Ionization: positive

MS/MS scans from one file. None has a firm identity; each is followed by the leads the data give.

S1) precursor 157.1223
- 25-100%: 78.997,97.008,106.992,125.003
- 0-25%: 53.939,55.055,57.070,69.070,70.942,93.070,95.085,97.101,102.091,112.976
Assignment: C9H17O2+; most likely C9H16O2 as [M+H]+. No structure assigned. Some main peaks are unassigned, so the spectrum may be mixed.

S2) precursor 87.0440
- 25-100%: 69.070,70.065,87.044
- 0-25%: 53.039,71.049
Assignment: Fragments with one fitting formula: 71.049 C4H7O+. No formula scored well. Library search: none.

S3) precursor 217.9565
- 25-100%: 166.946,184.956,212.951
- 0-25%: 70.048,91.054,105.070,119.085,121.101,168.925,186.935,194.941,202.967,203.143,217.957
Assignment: Likely inorganic or metal-containing ion. Confidence 0.80.

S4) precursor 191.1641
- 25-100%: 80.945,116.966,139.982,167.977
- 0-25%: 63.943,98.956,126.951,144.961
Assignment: Likely inorganic or metal-containing ion. Confidence 0.80.

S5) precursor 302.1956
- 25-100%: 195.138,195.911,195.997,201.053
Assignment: Tentative composition C15H28NO5+. Some main peaks are unassigned, so the spectrum may be mixed.

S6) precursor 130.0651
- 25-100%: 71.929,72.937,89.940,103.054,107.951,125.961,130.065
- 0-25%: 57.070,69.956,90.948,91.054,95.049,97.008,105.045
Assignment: Tentative composition C9H8N+. Some main peaks are unassigned, so the spectrum may be mixed.

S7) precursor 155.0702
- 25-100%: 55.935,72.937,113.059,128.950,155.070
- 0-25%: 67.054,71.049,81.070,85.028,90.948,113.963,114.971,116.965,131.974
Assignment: Tentative composition C8H11O3+. Some main peaks are unassigned, so the spectrum may be mixed.

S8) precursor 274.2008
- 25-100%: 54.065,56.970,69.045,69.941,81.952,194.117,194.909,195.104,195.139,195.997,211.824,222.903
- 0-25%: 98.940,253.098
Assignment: Tentative composition C14H28NO4+. Some main peaks are unassigned, so the spectrum may be mixed.

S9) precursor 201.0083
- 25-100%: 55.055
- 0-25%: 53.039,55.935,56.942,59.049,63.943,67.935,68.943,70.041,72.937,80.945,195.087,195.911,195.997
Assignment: Fragments with one fitting formula: 59.049 C3H7O+, 53.039 C4H5+. No formula scored well. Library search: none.

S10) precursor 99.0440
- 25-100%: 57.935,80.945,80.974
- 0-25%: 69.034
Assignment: Tentative composition C5H7O2+.

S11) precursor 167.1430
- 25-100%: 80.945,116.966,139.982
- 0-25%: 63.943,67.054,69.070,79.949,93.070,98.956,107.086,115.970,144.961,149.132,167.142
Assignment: Tentative composition C11H19O+. Some main peaks are unassigned, so the spectrum may be mixed.

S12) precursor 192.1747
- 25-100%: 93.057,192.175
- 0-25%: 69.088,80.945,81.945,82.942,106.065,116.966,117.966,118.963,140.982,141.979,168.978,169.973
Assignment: The ion is C13H22N+. Some main peaks are unassigned, so the spectrum may be mixed.

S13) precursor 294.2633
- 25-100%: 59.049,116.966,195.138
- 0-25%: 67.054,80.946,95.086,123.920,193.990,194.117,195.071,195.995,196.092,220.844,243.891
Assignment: Fragments with one fitting formula: 67.054 C5H7+, 59.049 C3H7O+. No formula scored well. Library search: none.

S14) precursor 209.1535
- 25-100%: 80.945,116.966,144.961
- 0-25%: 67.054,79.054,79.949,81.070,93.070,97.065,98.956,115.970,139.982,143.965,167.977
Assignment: The ion is C13H21O2+. Some main peaks are unassigned, so the spectrum may be mixed.

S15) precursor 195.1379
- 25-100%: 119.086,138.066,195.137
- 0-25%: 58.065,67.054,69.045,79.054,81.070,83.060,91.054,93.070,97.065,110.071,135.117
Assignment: The ion is C12H19O2+.
